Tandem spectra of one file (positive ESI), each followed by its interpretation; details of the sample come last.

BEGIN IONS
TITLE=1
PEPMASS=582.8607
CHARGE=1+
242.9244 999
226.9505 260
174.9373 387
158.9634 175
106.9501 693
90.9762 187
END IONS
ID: Likely inorganic or metal-containing ion. Estimated probability 0.80. RT = 0.9 min

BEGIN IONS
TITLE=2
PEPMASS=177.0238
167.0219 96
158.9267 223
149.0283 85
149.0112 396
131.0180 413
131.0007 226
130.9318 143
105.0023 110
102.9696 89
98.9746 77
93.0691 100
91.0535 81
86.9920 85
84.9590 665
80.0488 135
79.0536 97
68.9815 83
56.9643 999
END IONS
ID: Neutral losses: CH2O2 to 131.0180. RT = 0.9 min

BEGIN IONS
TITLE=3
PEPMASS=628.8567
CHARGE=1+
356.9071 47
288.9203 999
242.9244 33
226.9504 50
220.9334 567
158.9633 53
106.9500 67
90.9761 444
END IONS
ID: Likely inorganic or metal-containing ion. Estimated probability 0.80. RT = 0.9 min

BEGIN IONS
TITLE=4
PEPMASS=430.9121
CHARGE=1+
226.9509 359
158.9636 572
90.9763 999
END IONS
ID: Reads as salt cluster ion (C6H6O12Na7+). Estimated probability 0.84. RT = 0.9 min

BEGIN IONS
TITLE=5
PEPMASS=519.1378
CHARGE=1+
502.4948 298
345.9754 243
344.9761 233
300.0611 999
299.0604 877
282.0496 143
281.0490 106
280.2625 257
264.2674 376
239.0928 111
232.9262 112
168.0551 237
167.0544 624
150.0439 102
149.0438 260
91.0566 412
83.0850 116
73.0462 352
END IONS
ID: By mass alone: 149.0438 C5H9O5+, 83.0850 C6H11+. RT = 0.8 min

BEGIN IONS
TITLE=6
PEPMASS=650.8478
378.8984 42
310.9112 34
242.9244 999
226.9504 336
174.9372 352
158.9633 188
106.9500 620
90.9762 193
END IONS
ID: Likely inorganic or metal-containing ion. Estimated probability 0.80. RT = 0.9 min

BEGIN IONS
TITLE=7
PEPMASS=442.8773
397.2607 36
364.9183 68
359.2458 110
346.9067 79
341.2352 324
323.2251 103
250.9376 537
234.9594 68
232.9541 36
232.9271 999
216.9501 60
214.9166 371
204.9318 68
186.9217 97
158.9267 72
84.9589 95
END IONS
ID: Likely inorganic or metal-containing ion. Estimated probability 0.80. RT = 0.8 min

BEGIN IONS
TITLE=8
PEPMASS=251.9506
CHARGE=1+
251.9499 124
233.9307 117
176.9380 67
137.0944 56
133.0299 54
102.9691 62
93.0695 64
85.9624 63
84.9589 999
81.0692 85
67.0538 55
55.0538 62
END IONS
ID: Likely inorganic or metal-containing ion. Estimated probability 0.80. RT = 0.9 min

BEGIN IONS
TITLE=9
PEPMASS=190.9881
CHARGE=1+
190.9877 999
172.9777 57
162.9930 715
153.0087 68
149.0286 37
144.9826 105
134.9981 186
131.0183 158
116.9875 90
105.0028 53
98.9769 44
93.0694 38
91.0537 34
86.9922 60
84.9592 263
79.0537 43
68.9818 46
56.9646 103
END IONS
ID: Neutral losses: CO to 162.9930, CH2O2 to 144.9826, C2H2O3 to 116.9875. RT = 0.8 min

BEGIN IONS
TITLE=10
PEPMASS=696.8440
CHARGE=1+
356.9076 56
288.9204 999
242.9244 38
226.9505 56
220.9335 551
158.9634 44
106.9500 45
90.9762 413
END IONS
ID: Likely inorganic or metal-containing ion. Estimated probability 0.80. RT = 0.9 min

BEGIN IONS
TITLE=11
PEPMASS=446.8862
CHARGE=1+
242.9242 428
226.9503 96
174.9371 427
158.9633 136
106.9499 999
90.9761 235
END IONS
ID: Likely inorganic or metal-containing ion. Estimated probability 0.80. RT = 0.9 min

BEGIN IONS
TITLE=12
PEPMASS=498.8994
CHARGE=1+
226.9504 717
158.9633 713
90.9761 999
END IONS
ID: Reads as salt cluster ion (C7H3O10F6Na6+). Estimated probability 0.96. RT = 0.9 min

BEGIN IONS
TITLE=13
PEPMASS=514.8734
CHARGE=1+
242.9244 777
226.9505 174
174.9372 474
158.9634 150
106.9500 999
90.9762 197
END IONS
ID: Likely inorganic or metal-containing ion. Estimated probability 0.80. RT = 0.9 min

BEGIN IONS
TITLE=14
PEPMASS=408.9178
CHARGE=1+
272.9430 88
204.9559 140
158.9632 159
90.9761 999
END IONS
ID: Likely inorganic or metal-containing ion. Estimated probability 0.80. RT = 0.9 min

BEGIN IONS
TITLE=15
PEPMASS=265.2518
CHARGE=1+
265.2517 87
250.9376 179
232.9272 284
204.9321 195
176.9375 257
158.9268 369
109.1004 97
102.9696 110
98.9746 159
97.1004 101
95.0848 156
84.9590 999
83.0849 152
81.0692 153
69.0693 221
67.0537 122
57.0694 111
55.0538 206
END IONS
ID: Ion formula C18H33O+; adduct and structure open. Much of the strong signal is not assigned to this ion. RT = 0.8 min

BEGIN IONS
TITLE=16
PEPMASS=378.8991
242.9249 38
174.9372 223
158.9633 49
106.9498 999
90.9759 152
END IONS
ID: Likely inorganic or metal-containing ion. Estimated probability 0.80. RT = 0.9 min

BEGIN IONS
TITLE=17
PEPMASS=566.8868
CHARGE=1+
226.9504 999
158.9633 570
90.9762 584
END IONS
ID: Likely inorganic or metal-containing ion. Estimated probability 0.80. RT = 0.9 min

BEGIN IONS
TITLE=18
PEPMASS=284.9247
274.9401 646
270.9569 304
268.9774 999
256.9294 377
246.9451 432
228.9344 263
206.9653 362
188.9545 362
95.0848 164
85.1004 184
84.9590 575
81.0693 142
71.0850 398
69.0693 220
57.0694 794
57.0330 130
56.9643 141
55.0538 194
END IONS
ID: Neutral losses: CO to 256.9294. By mass alone: 81.0693 C6H9+, 71.0850 C5H11+, 69.0693 C5H9+, 57.0694 C4H9+, 57.0330 C3H5O+, 55.0538 C4H7+. RT = 0.8 min

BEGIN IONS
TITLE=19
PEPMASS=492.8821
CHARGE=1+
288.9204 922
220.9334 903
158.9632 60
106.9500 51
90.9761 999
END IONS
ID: Likely inorganic or metal-containing ion. Estimated probability 0.80. RT = 0.9 min

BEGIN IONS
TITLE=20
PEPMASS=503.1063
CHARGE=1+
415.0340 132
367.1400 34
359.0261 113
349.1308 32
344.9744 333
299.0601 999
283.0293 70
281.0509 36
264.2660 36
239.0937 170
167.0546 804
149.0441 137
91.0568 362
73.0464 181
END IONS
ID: Likely siloxane background ion. Estimated probability 0.95. RT = 0.8 min

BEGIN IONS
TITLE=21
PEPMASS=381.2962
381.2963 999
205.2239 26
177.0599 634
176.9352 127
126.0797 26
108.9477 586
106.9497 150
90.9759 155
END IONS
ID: Ion formula C21H42NaO4+; adduct and structure open. Another ion of the same compound would help confirm this. Much of the strong signal is not assigned to this ion. RT = 0.9 min

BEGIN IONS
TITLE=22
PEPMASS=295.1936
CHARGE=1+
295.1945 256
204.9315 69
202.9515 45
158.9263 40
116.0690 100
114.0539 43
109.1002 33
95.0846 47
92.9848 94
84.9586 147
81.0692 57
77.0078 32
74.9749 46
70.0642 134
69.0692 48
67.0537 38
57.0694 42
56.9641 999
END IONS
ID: By mass alone: 81.0692 C6H9+, 70.0642 C4H8N+. RT = 0.8 min

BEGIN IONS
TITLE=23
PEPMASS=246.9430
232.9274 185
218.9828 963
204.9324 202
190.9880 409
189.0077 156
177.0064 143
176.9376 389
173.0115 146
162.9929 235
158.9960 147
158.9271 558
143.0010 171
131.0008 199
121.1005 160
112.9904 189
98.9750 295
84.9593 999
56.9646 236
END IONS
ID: Neutral losses: C2H2O to 204.9324. RT = 0.8 min

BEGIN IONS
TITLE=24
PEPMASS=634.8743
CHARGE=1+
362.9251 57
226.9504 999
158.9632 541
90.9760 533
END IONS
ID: Likely inorganic or metal-containing ion. Estimated probability 0.80. RT = 0.9 min

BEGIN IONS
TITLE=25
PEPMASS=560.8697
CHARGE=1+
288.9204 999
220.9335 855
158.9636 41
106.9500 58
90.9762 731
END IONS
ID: Likely inorganic or metal-containing ion. Estimated probability 0.80. RT = 0.9 min

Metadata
Sample origin: Homo sapiens
Instrument: Orbitrap Fusion Lumos
Study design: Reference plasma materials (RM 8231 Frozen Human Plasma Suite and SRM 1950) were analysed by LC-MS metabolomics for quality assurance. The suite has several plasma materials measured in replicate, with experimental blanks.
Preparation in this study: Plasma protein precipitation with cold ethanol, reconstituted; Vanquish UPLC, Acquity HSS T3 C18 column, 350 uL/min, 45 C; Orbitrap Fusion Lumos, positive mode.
Extract: cold ethanol protein precipitation
Method: C18 HSS T3, positive mode
Group: suite 3 material B
Material: plasma (NIST RM 8231 suite)
Project: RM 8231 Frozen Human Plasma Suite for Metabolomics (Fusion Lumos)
